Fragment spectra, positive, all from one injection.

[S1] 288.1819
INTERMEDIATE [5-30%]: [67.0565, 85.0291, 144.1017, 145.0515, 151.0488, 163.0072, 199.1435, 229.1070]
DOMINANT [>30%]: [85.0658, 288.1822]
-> C14H26NO5+; most likely C14H25NO5 as [M+H]+. No structure assigned. A better scan would help confirm this. Retention 1.9 min.
Structure candidates for C14H25NO5 [M+H]+, most likely first: 0.07 C[N+](C)(C)CC(CC(=O)[O-])OC(=O)CC1CCCCO1 (in silico); 0.93 something else
Assigned peaks: 85.0291 C4H5O2+; 85.0658 C5H9O+; 288.1822 C14H26NO5+ (precursor)

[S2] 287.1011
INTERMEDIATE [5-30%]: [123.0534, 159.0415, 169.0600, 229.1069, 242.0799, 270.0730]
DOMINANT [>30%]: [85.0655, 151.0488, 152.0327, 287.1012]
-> [M+Na]+ of C13H16N2O4, probably Phenylacetylglutamine, NC(=O)CCC(NC(=O)Cc1ccccc1)C(=O)O. Retention 2.0 min.
Structure candidates for C13H16N2O4 [M+Na]+, most likely first: 0.84 Phenylacetylglutamine, NC(=O)CCC(NC(=O)Cc1ccccc1)C(=O)O; 0.16 something else
Assigned peaks: 85.0655 C5H9O+; 123.0534 C4H8N2NaO+; 151.0488 C5H8N2NaO2+; 152.0327 C5H7NNaO3+; 159.0415 C5H7N2O4+; 169.0600 C5H10N2NaO3+; 242.0799 C12H13NNaO3+ (loss of CH3NO); 287.1012 C13H16N2NaO4+ (precursor)

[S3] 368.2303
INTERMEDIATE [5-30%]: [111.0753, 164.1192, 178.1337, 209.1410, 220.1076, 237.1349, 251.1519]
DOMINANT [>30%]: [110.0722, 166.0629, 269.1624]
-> [M+H]+ of C17H29N5O4; a weak lead is CC(C)CC(NC(=O)C(Cc1cnc[nH]1)NC(=O)C(N)C(C)C)C(=O)O or something close to it. Likely class: Polypeptides. Retention 2.1 min.
Structure candidates for C17H29N5O4 [M+H]+, most likely first: 0.12 CCC(C)C(NC(=O)C(Cc1cnc[nH]1)NC(=O)C(N)C(C)C)C(=O)O; 0.12 CC(C)CC(NC(=O)C(Cc1cnc[nH]1)NC(=O)C(N)C(C)C)C(=O)O; 0.76 something else
Assigned peaks: 110.0722 C5H8N3+; 164.1192 C9H14N3+; 166.0629 C7H8N3O2+; 209.1410 C10H17N4O+; 237.1349 C11H17N4O2+; 251.1519 C12H19N4O2+; 269.1624 C12H21N4O3+ (loss of C5H9NO)

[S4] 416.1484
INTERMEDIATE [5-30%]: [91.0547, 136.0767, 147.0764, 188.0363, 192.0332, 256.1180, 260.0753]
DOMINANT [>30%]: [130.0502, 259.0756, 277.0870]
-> By mass alone: 147.0764 C5H11N2O3+, 136.0767 C8H10NO+, 130.0502 C5H8NO3+, 91.0547 C7H7+. Often a marker: 91.0547 (benzyl or tropylium); isomers are possible. No formula scored well. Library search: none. Retention 2.1 min.

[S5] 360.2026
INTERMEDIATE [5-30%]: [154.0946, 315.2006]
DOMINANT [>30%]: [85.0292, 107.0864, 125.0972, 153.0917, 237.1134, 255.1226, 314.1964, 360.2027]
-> C17H30NO7+; most likely C17H29NO7 as [M+H]+. No structure assigned. Likely class: Fatty Acyls. Retention 2.1 min.
Assigned peaks: 85.0292 C4H5O2+; 107.0864 C8H11+; 125.0972 C8H13O+; 153.0917 C9H13O2+; 314.1964 C16H28NO5+ (loss of CH2O2); 360.2027 C17H30NO7+ (precursor)

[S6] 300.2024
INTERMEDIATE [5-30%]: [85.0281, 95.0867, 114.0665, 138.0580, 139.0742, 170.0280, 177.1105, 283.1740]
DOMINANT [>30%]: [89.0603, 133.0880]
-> Composition C12H30NO7+; not identified further. A better scan would help confirm this. Retention 2.3 min.

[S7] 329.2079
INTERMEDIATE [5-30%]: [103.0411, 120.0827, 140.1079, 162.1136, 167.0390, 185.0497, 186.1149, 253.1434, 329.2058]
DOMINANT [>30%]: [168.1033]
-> C16H29N2O5+; most likely C16H28N2O5 as [M+H]+. No structure assigned. A better scan would help confirm this. Retention 2.4 min.
Structure candidates for C16H28N2O5 [M+H]+, most likely first: 0.13 C[N+](C)(C)CC(CC(=O)[O-])OC(=O)CCC(=O)N1CCCCC1 (in silico); 0.87 something else
Assigned peaks: 140.1079 C8H14NO+; 162.1136 C7H16NO3+; 168.1033 C9H14NO2+; 329.2058 C16H29N2O5+ (precursor)

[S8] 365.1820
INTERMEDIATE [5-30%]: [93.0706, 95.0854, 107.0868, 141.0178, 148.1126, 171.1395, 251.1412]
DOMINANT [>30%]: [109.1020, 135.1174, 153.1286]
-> C16H29O9+; most likely C16H28O9 as [M+H]+. No structure assigned. Retention 2.5 min.
Assigned peaks: 93.0706 C7H9+; 95.0854 C7H11+; 107.0868 C8H11+; 109.1020 C8H13+; 135.1174 C10H15+; 153.1286 C10H17O+; 171.1395 C10H19O2+

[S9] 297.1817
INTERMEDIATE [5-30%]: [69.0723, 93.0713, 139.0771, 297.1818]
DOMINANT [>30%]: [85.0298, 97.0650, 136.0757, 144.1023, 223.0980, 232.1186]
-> By mass alone: 139.0771 C8H11O2+, 93.0713 C7H9+, 85.0298 C4H5O2+. No formula scored well. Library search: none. Retention 2.5 min.

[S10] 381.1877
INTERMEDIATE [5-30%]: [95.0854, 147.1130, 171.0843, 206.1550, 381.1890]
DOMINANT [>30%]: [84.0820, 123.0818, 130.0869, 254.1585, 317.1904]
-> By mass alone: 147.1130 C6H15N2O2+, 123.0818 C8H11O+, 95.0854 C7H11+, 84.0820 C5H10N+. Often a marker: 84.0820 (lysine or pipecolate immonium); isomers are possible. No formula scored well. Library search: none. Retention 2.5 min.

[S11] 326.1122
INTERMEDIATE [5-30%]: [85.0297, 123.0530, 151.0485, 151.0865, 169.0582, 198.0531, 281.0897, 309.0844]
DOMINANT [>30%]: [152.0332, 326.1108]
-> By mass alone: 85.0297 C4H5O2+. No formula scored well. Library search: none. Retention 2.6 min.

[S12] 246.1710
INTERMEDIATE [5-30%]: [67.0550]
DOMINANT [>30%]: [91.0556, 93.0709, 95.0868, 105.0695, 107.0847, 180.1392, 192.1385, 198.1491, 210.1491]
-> Composition C12H24NO4+; not identified further. A better scan would help confirm this. Retention 2.7 min.
Assigned peaks: 67.0550 C5H7+; 91.0556 C7H7+; 93.0709 C7H9+; 95.0868 C7H11+; 180.1392 C11H18NO+ (loss of CH6O3); 192.1385 C12H18NO+ (loss of 3 H2O); 198.1491 C11H20NO2+ (loss of CH4O2); 210.1491 C12H20NO2+ (loss of 2 H2O)

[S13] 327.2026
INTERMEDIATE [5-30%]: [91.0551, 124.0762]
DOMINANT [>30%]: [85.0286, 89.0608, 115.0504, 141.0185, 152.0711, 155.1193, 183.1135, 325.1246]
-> Tentative composition C14H31O8+. A better scan would help confirm this. Some main peaks are unassigned, so the spectrum may be mixed. Retention 2.7 min.

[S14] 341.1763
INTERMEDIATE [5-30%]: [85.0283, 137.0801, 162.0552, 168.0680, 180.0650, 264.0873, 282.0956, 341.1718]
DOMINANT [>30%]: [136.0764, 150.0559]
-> By mass alone: 85.0283 C4H5O2+. No formula scored well. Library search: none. Retention 2.7 min.

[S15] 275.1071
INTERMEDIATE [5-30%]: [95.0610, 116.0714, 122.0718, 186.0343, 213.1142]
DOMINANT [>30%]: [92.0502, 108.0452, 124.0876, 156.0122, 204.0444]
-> By mass alone: 122.0718 C6H8N3+, 116.0714 C5H10NO2+, 108.0452 C6H6NO+, 95.0610 C5H7N2+, 92.0502 C6H6N+. No formula scored well. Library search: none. Retention 2.7 min.

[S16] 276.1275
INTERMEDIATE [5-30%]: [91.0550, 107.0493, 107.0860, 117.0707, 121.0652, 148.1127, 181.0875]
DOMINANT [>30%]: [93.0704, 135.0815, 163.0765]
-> Tentative formulas, best first: C12H22NO4S+ (84% of fragment height). Top candidate: [M+H]+ of C12H21NO4S. Assuming C12H22NO4S+: peaks explained: 181.0875 C10H13O3+, 163.0765 C10H11O2+, 148.1127 C10H14N+, 135.0815 C9H11O+, 121.0652 C8H9O+, 117.0707 C9H9+, 107.0860 C8H11+, 107.0493 C7H7O+, 93.0704 C7H9+, 91.0550 C7H7+. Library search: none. Retention 2.8 min.

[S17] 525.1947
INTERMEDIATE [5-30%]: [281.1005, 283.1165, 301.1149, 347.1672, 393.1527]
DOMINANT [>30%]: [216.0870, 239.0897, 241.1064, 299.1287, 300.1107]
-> Tentative composition C21H29N6O10+. Retention 2.8 min.
Structure candidates for C21H28N6O10 [M+H]+, most likely first: 0.14 COC(=O)NC(C(=O)OC)C(O)Cc1c(C)nc2n(C)c3c(ncn3C3OC(CO)C(O)C3O)c(=O)n12; 0.86 something else
Assigned peaks: 216.0870 C9H14NO5+; 241.1064 C8H13N6O3+

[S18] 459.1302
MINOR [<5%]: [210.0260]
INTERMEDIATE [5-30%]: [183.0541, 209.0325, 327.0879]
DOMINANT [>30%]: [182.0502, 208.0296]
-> [M+H]+ of C16H22N6O8S, probably CSc1nc(NC(=O)NC(C(=O)O)C(C)O)c2ncn(C3OC(CO)C(O)C3O)c2n1. Likely class: Purine nucleosides. Retention 2.8 min.
Structure candidates for C16H22N6O8S [M+H]+, most likely first: 0.74 CSc1nc(NC(=O)NC(C(=O)O)C(C)O)c2ncn(C3OC(CO)C(O)C3O)c2n1; 0.26 something else

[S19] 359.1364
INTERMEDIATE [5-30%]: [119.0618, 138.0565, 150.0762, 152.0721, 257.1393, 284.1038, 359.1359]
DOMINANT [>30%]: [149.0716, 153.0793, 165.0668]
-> Tentative composition C17H19N4O5+. Retention 2.8 min.
Assigned peaks: 119.0618 C7H7N2+; 138.0565 C7H8NO2+; 149.0716 C8H9N2O+; 152.0721 C8H10NO2+; 153.0793 C8H11NO2+•; 165.0668 C8H9N2O2+; 284.1038 C15H14N3O3+ (loss of C2H5NO2); 359.1359 C17H19N4O5+ (precursor)

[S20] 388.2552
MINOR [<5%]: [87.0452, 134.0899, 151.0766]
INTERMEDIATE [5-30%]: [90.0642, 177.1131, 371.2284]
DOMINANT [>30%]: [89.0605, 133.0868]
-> [M+NH4]+ of C16H34O9, probably Octaethylene glycol, OCCOCCOCCOCCOCCOCCOCCOCCO. Likely class: Organooxygen compounds. Retention 2.9 min.
Structure candidates for C16H34O9 [M+NH4]+, most likely first: 0.88 Octaethylene glycol, OCCOCCOCCOCCOCCOCCOCCOCCO; 0.12 something else
Assigned peaks: 87.0452 C4H7O2+; 89.0605 C4H9O2+ from *CCOCCO; 133.0868 C6H13O3+ from *CCOCCOCCO; 151.0766 C9H11O2+; 177.1131 C8H17O4+ from *CCOCCOCCOCCO; 371.2284 C16H35O9+ (loss of NH3)

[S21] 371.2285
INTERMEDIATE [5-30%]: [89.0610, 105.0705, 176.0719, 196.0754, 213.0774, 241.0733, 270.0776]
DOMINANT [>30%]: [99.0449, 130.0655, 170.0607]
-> Tentative composition C16H35O9+. A better scan would help confirm this. Some main peaks are unassigned, so the spectrum may be mixed. Retention 2.9 min.

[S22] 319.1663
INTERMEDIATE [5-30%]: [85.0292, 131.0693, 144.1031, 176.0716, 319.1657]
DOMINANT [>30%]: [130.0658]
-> Tentatively C[N+](C)(C)CC(CC(=O)[O-])OC(=O)Cc1c[nH]c2ccccc12 (C17H22N2O4, [M+H]+). Likely class: Indoles and derivatives. Retention 2.9 min.
Structure candidates for C17H22N2O4 [M+H]+, most likely first: 0.64 C[N+](C)(C)CC(CC(=O)[O-])OC(=O)Cc1c[nH]c2ccccc12; 0.36 something else
Assigned peaks: 85.0292 C4H5O2+; 130.0658 C9H8N+; 144.1031 C7H14NO2+; 176.0716 C10H10NO2+; 319.1657 C17H23N2O4+ (precursor)

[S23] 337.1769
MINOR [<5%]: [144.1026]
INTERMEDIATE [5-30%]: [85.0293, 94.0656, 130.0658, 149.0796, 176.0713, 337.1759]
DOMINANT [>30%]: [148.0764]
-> Tentative composition C17H25N2O5+. Retention 3.0 min.
Structure candidates for C17H24N2O5 [M+H]+, most likely first: 0.14 C[N+](C)(C)CC(CC(=O)[O-])OC(=O)CCC(=O)Nc1ccccc1 (in silico); 0.86 something else
Assigned peaks: 85.0293 C4H5O2+; 94.0656 C6H8N+; 130.0658 C9H8N+; 144.1026 C7H14NO2+; 148.0764 C9H10NO+; 176.0713 C10H10NO2+; 337.1759 C17H25N2O5+ (precursor)

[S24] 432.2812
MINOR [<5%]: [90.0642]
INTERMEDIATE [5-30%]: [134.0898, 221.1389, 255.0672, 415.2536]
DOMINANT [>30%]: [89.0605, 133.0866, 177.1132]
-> [M+NH4]+ of C18H38O10, probably Nonaethylene glycol, OCCOCCOCCOCCOCCOCCOCCOCCOCCO. Likely class: Organooxygen compounds. Retention 3.0 min.
Structure candidates for C18H38O10 [M+NH4]+, most likely first: 0.87 Nonaethylene glycol, OCCOCCOCCOCCOCCOCCOCCOCCOCCO; 0.13 something else
Assigned peaks: 89.0605 C4H9O2+ from *CCOCCO; 133.0866 C6H13O3+ from *CCOCCOCCO; 177.1132 C8H17O4+ from *CCOCCOCCOCCO; 221.1389 C10H21O5+ from *CCOCCOCCOCCOCCO

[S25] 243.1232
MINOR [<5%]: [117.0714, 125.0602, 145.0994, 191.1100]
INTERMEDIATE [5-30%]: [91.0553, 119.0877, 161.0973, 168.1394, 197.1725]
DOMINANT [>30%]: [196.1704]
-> Composition C12H19O5+; not identified further. A better scan would help confirm this. Some main peaks are unassigned, so the spectrum may be mixed. Retention 3.0 min.

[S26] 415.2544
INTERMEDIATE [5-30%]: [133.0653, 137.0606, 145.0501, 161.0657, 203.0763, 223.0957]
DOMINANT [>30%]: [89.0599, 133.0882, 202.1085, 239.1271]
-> Composition C18H39O10+; not identified further. A better scan would help confirm this. Some main peaks are unassigned, so the spectrum may be mixed. Retention 3.0 min.

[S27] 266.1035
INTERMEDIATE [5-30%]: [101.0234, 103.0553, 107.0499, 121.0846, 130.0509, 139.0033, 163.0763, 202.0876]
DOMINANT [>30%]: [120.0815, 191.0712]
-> [M+H]+ of C13H15NO5, probably N-succinyl-phenylalanine, O=C(O)CCC(=O)NC(Cc1ccccc1)C(=O)O. Retention 3.1 min.
Structure candidates for C13H15NO5 [M+H]+, most likely first: 0.73 N-succinyl-phenylalanine, O=C(O)CCC(=O)NC(Cc1ccccc1)C(=O)O; 0.27 something else
Assigned peaks: 101.0234 C4H5O3+ from *C(=O)CCC(=O)O; 103.0553 C8H7+; 107.0499 C7H7O+; 120.0815 C8H10N+ phenylalanine immonium; 130.0509 C5H8NO3+; 163.0763 C10H11O2+; 191.0712 C11H11O3+ (loss of C2H5NO2); 202.0876 C12H12NO2+ (loss of CH2O2 + H2O)

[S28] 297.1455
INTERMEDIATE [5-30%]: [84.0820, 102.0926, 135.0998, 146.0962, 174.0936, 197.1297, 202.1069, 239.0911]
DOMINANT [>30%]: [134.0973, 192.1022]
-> C14H21N2O5+; most likely C14H20N2O5 as [M+H]+. No structure assigned. Likely class: Carboxylic acids and derivatives. A better scan would help confirm this. Retention 3.1 min.
Structure candidates for C14H20N2O5 [M+H]+, most likely first: 0.10 CC(=O)NC(CCCCn1cccc1C(=O)CO)C(=O)O (in silico); 0.03 CC(=O)NC(CCCCn1c(C=O)ccc1CO)C(=O)O (in silico); 0.87 something else
Assigned peaks: 84.0820 C5H10N+; 102.0926 C5H12NO+; 134.0973 C9H12N+; 192.1022 C11H14NO2+; 197.1297 C10H17N2O2+

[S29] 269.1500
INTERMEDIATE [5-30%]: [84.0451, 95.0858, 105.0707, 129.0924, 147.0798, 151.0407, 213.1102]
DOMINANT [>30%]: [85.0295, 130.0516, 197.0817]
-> Tentative composition C13H21N2O4+. A better scan would help confirm this. Retention 3.2 min.
Assigned peaks: 84.0451 C4H6NO+; 85.0295 C4H5O2+; 95.0858 C7H11+; 105.0707 C8H9+; 129.0924 C7H13O2+; 130.0516 C5H8NO3+; 151.0407 C8H7O3+; 197.0817 C10H13O4+ (loss of C3H8N2)

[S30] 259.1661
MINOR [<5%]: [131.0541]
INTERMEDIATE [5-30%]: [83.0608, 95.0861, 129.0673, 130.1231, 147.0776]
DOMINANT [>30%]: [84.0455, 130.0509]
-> [M+H]+ of C12H22N2O4; a weak lead is 4-methylhexanoylglutamine, CCC(C)CCC(=O)NC(CCC(N)=O)C(=O)O or something close to it. Likely class: Carboxylic acids and derivatives. Retention 3.3 min.
Structure candidates for C12H22N2O4 [M+H]+, most likely first: 0.30 Gln-C7:0, CCCCCCC(=O)NC(CCC(N)=O)C(=O)O; 0.14 4-methylhexanoylglutamine, CCC(C)CCC(=O)NC(CCC(N)=O)C(=O)O; 0.04 CC(C)CCCC(=O)NC(CCC(N)=O)C(=O)O (in silico); 0.52 something else
Assigned peaks: 83.0608 C4H7N2+; 84.0455 C4H6NO+; 95.0861 C7H11+; 129.0673 C5H9N2O2+; 130.0509 C5H8NO3+; 130.1231 C7H16NO+; 147.0776 C5H11N2O3+

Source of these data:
Organism: Homo sapiens
Mass spectrometer: maXis
Clinical group: pregnant
Material: urine
Treatment: before probiotic supplement
Method: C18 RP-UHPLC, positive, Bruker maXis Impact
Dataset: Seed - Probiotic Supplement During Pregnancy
